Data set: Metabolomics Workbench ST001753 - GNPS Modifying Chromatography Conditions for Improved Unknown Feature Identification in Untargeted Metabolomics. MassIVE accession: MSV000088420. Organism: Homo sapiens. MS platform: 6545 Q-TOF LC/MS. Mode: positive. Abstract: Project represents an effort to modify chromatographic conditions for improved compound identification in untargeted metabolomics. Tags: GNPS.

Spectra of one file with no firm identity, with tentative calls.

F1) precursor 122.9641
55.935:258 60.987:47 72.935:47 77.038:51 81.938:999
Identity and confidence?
Reads as inorganic or metal-containing ion.

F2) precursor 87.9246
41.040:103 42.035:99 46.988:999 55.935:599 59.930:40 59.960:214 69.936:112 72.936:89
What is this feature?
Reads as inorganic or metal-containing ion.

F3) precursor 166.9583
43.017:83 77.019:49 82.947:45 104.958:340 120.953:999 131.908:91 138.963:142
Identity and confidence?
Reads as inorganic or metal-containing ion.

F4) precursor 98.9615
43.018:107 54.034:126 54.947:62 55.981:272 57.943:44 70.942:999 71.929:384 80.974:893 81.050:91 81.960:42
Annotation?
Reads as inorganic or metal-containing ion.

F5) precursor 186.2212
41.039:176[C3H5+] 55.018:31 57.071:307 72.071:40 74.097:120[C4H12N+] 86.095:35 128.143:54[C8H18N+ loss of C4H10] 130.158:422[C8H20N+ loss of C4H8] 139.927:56 186.221:999[C12H28N+ (precursor)]
Identity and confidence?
Ion formula probably C12H28N+. The call may need more than this one scan.

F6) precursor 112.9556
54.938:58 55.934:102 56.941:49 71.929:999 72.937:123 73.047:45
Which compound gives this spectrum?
Reads as inorganic or metal-containing ion.

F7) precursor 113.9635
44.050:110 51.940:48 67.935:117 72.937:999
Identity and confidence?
Reads as inorganic or metal-containing ion.

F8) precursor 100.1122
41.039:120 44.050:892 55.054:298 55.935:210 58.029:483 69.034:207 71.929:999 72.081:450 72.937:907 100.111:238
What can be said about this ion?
Ion C6H14N+, likely [M+H]+ of C6H13N; structure open.

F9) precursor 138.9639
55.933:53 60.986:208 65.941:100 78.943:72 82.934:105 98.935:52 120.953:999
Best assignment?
Reads as inorganic or metal-containing ion.

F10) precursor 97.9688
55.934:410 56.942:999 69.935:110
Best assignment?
Reads as inorganic or metal-containing ion.

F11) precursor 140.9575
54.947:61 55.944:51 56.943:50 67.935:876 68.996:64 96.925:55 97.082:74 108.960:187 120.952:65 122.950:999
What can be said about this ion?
Reads as inorganic or metal-containing ion.

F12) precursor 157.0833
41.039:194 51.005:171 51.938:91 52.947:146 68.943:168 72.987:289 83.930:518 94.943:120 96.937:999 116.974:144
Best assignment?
Reads as inorganic or metal-containing ion.

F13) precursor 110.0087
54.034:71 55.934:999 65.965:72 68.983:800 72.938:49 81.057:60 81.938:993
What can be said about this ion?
Reads as inorganic or metal-containing ion.

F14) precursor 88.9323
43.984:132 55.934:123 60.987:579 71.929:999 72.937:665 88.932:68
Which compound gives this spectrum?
Reads as inorganic or metal-containing ion.

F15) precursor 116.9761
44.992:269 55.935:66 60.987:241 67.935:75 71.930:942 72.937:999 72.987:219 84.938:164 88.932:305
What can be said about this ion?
Reads as inorganic or metal-containing ion.

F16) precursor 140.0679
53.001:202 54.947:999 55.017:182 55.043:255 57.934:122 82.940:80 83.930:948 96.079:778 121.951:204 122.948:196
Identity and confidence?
Ion formula probably C5H11NNaO2+. The call may need more than this one scan. Some main peaks are unassigned, so the spectrum may be mixed.

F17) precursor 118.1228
44.050:861[C2H6N+ loss of C4H10O] 45.034:328[C2H5O+ loss of C4H11N] 58.066:817[C3H8N+ loss of C3H8O] 59.073:999 71.929:128 72.081:488[C4H10N+ loss of C2H6O] 72.938:140 74.097:280[C4H12N+ loss of C2H4O] 100.112:595[C6H14N+ loss of H2O] 118.122:160[C6H16NO+ (precursor)]
Best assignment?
Likely N,N-Diethylethanolamine, CCN(CC)CCO (C6H15NO, [M+H]+).
Candidates for C6H15NO [M+H]+, with the chance of each: N,N-Diethylethanolamine, CCN(CC)CCO: 79%; something else: 21%

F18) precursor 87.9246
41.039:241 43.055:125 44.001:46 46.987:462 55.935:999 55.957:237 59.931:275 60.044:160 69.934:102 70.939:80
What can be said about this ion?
Reads as inorganic or metal-containing ion.

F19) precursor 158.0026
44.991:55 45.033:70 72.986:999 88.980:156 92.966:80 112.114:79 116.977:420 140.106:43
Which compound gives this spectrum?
Reads as inorganic or metal-containing ion.

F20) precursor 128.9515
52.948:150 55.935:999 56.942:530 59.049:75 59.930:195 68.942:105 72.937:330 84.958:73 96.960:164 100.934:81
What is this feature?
Reads as inorganic or metal-containing ion.

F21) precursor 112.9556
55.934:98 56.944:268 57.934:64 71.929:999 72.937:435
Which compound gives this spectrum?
Reads as inorganic or metal-containing ion.

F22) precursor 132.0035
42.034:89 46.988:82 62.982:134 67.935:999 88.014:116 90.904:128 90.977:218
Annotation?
Reads as inorganic or metal-containing ion.

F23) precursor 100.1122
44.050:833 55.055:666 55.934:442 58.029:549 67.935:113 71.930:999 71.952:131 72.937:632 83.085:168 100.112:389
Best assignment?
Ion C6H14N+, likely [M+H]+ of C6H13N; structure open. Some main peaks are unassigned, so the spectrum may be mixed.

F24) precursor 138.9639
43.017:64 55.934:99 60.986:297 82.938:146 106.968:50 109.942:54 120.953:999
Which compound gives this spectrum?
Reads as inorganic or metal-containing ion.

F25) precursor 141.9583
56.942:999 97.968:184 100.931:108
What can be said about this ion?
Reads as inorganic or metal-containing ion.

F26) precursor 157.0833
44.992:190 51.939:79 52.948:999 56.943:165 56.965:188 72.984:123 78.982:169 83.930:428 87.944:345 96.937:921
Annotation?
Reads as inorganic or metal-containing ion.

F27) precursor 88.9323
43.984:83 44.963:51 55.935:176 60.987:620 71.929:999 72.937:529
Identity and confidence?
Reads as inorganic or metal-containing ion.

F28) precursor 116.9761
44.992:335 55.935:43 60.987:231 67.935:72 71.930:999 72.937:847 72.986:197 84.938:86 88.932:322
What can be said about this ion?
Reads as inorganic or metal-containing ion.

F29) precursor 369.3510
69.070:382[C5H9+] 83.085:255[C6H11+] 95.086:415[C7H11+] 109.101:422[C8H13+] 123.116:456[C9H15+] 135.116:352[C10H15+] 147.118:483 161.131:801[C12H17+] 247.242:380[C18H31+] 369.349:999[C27H45+ (precursor)]
Best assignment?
Likely Cholesterol, CC(C)CCCC(C)C1CCC2C3CC=C4CC(O)CCC4(C)C3CCC12C or a close isomer (C27H46O, [M+H-H2O]+).
Candidates, with the chance of each: Cholesterol, CC(C)CCCC(C)C1CCC2C3CC=C4CC(O)CCC4(C)C3CCC12C as [M+H-H2O]+: 26%; 5-beta-cholestan-3-beta,6-beta-diol, CC(C)CCCC(C)C1CCC2C3CC(O)C4CC(O)CCC4(C)C3CCC12C as [M+H-2H2O]+: 11%; CCCCCCC(C)C1CCC2C3CC=C4CC(O)CCC4(C)C3CCC12C as [M+H-H2O]+: 5%; 5beta-cholestane-3alpha,7alpha-diol, CC(C)CCCC(C)C1CCC2C3C(O)CC4CC(O)CCC4(C)C3CCC12C as [M+H-2H2O]+: 5%; CC(CCC(C)(C)C)C1CCC2C3CC=C4CC(O)CCC4(C)C3CCC12C as [M+H-H2O]+: 4%; something else: 49%

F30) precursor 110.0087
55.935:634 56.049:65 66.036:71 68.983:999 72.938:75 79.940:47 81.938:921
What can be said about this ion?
Reads as inorganic or metal-containing ion.

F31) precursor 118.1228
44.050:889[C2H6N+ loss of C4H10O] 45.034:587[C2H5O+ loss of C4H11N] 46.065:75[C2H8N+ loss of C4H8O] 58.065:685[C3H8N+ loss of C3H8O] 59.073:999 72.081:473[C4H10N+ loss of C2H6O] 72.936:150 74.097:266[C4H12N+ loss of C2H4O] 100.112:372[C6H14N+ loss of H2O] 118.123:352[C6H16NO+ (precursor)]
Identity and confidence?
Likely N,N-Diethylethanolamine, CCN(CC)CCO (C6H15NO, [M+H]+).
Candidates for C6H15NO [M+H]+, with the chance of each: N,N-Diethylethanolamine, CCN(CC)CCO: 79%; something else: 21%
